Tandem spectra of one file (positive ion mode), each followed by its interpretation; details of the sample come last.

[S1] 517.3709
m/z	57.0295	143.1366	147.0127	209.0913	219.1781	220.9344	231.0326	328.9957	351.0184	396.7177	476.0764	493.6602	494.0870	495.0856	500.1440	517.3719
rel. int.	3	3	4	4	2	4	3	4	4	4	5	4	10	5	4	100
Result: Ion formula C26H54NaO8+; adduct and structure open. Another ion of the same compound would help confirm this. Energy setting: 20.

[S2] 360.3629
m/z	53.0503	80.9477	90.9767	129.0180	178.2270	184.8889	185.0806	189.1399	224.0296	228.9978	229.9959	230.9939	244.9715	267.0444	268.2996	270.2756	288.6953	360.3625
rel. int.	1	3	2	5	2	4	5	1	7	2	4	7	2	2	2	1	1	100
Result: Tentative composition C25H46N+. Energy setting: 20.

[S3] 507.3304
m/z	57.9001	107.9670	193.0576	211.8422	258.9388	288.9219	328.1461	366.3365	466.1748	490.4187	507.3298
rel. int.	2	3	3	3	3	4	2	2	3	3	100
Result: Tentative composition C27H48NaO7+. Another ion of the same compound would help confirm this. Energy setting: 15.

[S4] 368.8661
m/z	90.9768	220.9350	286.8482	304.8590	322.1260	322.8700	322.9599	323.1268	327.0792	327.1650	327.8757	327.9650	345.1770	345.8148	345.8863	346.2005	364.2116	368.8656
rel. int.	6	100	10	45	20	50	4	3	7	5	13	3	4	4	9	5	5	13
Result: Likely inorganic or metal-containing ion. Confidence 0.80. Energy setting: 10.

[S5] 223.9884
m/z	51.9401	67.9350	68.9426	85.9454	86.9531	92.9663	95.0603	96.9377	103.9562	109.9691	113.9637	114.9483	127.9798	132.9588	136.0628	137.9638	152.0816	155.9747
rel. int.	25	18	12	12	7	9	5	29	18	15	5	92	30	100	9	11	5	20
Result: Likely inorganic or metal-containing ion. Confidence 0.80. Energy setting: 60.

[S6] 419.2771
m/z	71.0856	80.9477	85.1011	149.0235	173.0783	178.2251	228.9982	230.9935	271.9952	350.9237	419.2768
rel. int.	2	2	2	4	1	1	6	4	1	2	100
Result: Tentative composition C23H40NaO5+. A better scan would help confirm this. Energy setting: 20.

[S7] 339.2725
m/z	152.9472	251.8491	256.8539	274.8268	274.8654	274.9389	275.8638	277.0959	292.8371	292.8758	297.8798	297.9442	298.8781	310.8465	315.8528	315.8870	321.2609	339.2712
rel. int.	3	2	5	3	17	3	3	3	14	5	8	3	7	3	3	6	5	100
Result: Precursor loses H2O to 321.2609. Energy setting: 15.

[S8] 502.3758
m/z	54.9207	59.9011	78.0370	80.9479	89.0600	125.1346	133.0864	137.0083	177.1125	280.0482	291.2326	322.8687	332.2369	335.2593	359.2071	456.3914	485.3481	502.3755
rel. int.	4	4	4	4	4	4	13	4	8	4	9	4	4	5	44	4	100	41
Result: By mass alone: 133.0864 C6H13O3+. Ranked ion formulas (unconfirmed): C27H52NO7+ (48% of fragment height). Energy setting: 15.

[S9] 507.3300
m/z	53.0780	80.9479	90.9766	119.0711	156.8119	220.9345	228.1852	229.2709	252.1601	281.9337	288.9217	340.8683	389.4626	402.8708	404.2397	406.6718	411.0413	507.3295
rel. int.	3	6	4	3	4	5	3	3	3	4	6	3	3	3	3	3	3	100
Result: Tentative composition C27H48NaO7+. Another ion of the same compound would help confirm this. Energy setting: 20.

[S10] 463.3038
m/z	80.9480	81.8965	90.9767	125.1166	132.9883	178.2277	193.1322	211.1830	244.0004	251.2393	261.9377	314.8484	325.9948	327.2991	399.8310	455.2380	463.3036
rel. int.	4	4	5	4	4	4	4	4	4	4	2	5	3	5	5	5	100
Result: Ion formula C25H44NaO6+; adduct and structure open. Another ion of the same compound would help confirm this. Energy setting: 15.

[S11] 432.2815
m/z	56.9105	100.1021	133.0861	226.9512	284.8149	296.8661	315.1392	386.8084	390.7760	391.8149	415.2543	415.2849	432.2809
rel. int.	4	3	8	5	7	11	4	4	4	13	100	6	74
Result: Precursor loses NH3 to 415.2543. Likely Nonaethylene glycol, OCCOCCOCCOCCOCCOCCOCCOCCOCCO (C18H38O10, [M+NH4]+). A better scan would help confirm this. Confidence 0.70. Energy setting: 10.
Candidates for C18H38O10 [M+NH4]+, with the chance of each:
Nonaethylene glycol, OCCOCCOCCOCCOCCOCCOCCOCCOCCO (70%)
not listed (30%)

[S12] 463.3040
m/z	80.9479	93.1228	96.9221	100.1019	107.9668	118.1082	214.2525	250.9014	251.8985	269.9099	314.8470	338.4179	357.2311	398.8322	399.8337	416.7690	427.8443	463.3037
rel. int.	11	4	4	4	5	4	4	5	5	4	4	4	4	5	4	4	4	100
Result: Ion formula C25H44NaO6+; adduct and structure open. Another ion of the same compound would help confirm this. Energy setting: 20.

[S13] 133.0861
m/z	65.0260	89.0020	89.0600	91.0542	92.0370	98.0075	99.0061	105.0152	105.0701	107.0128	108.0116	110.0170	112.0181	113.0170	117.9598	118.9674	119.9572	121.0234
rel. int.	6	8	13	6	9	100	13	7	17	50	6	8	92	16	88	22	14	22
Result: Tentative composition C6H13O3+. Possibly formed in the source. Some main peaks are unassigned, so the spectrum may be mixed. Energy setting: 30.

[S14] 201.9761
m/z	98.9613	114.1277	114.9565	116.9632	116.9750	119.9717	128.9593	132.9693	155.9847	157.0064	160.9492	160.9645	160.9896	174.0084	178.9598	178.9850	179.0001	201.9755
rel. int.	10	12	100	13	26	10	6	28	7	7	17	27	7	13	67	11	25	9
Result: Likely inorganic or metal-containing ion. Confidence 0.80. Energy setting: 20.

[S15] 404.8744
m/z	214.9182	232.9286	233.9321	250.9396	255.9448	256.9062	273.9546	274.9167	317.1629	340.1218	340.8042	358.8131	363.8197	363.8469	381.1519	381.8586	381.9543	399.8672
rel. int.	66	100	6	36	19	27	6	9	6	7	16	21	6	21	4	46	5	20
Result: Likely inorganic or metal-containing ion. Confidence 0.80. Energy setting: 15.

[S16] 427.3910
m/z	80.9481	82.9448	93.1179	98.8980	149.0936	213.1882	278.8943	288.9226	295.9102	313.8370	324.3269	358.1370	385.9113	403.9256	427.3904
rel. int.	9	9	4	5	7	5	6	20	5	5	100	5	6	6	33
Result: Tentative composition C25H51N2O3+. A better scan would help confirm this. Confidence 0.72. Energy setting: 15.
Candidates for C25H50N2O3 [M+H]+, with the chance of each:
carboxymethyl-dimethyl-[3-(octadecanoylamino)propyl]azanium, CCCCCCCCCCCCCCCCCC(=O)NCCC[N+](C)(C)CC(=O)[O-] (24%)
CC(C)CCCCCCCCCCCCCCC(=O)NCCC[N+](C)(C)CC(=O)[O-] (4%)
not listed (72%)

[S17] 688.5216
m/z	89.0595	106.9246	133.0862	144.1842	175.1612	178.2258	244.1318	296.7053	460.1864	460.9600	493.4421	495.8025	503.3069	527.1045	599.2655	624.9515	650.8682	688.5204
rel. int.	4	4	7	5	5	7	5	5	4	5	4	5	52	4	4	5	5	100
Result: Tentative composition C34H74NO12+. A better scan would help confirm this. Confidence 0.73. Energy setting: 10.
Candidates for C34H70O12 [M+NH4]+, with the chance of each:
CCCCCCCCCCCCOCCOCCOCCOCCOCCOCCOCCOCCOCCOCCOCCO (11%)
CCCCCCCCCOCCOCCOCCOCCOCCOCCOCCOCCOCCOCCOCCOCCC (6%)
CCCCCCCOCCOCCOCCOCCOCCOCCOCCOCCOCCOCCOCCOCCCCC (5%)
CCCCCCOCCOCCOCCOCCOCCOCCOCCOCCOCCOCCOCCOCCCCCC (4%)
CCCCCCCCOCCOCCOCCOCCOCCOCCOCCOCCOCCOCCOCCOCCCC (4%)
not listed (70%)

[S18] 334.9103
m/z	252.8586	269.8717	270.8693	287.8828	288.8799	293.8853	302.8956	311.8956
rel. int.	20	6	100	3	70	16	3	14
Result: Likely inorganic or metal-containing ion. Confidence 0.80. Energy setting: 20.

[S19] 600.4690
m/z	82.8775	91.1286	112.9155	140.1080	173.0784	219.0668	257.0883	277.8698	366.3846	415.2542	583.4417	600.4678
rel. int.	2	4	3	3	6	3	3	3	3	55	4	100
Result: Likely Polidocanol, CCCCCCCCCCCCOCCOCCOCCOCCOCCOCCOCCOCCOCCO or a close isomer (C30H62O10, [M+NH4]+). A better scan would help confirm this. Confidence 0.79. Energy setting: 10.
Candidates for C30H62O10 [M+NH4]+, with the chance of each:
Polidocanol, CCCCCCCCCCCCOCCOCCOCCOCCOCCOCCOCCOCCOCCO (79%)
not listed (21%)

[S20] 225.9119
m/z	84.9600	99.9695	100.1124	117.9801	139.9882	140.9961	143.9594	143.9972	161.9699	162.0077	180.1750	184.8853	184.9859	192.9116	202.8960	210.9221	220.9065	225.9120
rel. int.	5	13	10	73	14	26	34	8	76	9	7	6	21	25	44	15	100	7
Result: Likely inorganic or metal-containing ion. Confidence 0.80. Energy setting: 20.

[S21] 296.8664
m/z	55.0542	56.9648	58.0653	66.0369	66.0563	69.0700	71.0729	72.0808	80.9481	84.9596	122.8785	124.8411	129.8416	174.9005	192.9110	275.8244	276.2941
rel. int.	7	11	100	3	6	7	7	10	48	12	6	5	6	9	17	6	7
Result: Likely inorganic or metal-containing ion. A better scan would help confirm this. Confidence 0.78. Energy setting: 60.

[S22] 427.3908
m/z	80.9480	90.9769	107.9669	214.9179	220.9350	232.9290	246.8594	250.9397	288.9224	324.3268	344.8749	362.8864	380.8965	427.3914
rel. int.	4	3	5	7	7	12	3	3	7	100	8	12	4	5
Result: Tentative composition C25H51N2O3+. A better scan would help confirm this. Confidence 0.72. Energy setting: 20.
Candidates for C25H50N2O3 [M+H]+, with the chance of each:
carboxymethyl-dimethyl-[3-(octadecanoylamino)propyl]azanium, CCCCCCCCCCCCCCCCCC(=O)NCCC[N+](C)(C)CC(=O)[O-] (24%)
CC(C)CCCCCCCCCCCCCCC(=O)NCCC[N+](C)(C)CC(=O)[O-] (4%)
not listed (72%)

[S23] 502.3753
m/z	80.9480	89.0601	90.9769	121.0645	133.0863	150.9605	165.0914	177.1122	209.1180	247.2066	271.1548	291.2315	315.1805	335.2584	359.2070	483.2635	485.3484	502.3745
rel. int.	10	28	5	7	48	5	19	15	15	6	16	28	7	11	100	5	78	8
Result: Precursor loses NH3 to 485.3484. Likely formula C27H48O7 ([M+NH4]+, ion C27H52NO7+). Confidence 0.87. Energy setting: 20.
Candidates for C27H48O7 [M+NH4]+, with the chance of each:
CCCCCCC(C)(C)c1ccc(OCCOCCOCCOCCOCCOCCO)cc1 (13%)
CCCCCCCCCc1ccc(OCCOCCOCCOCCOCCOCCO)cc1 (12%)
not listed (75%)

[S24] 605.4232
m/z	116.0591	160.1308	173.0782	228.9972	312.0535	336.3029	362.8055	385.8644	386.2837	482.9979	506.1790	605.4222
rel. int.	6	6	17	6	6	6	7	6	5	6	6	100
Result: Ion formula C30H62NaO10+; adduct and structure open. Another ion of the same compound would help confirm this. Energy setting: 15.

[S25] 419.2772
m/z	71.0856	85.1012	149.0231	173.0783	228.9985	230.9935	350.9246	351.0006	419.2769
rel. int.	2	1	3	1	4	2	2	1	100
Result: Tentative composition C23H40NaO5+. A better scan would help confirm this. Energy setting: 15.

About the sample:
Organism listed for the study: Homo sapiens
Title: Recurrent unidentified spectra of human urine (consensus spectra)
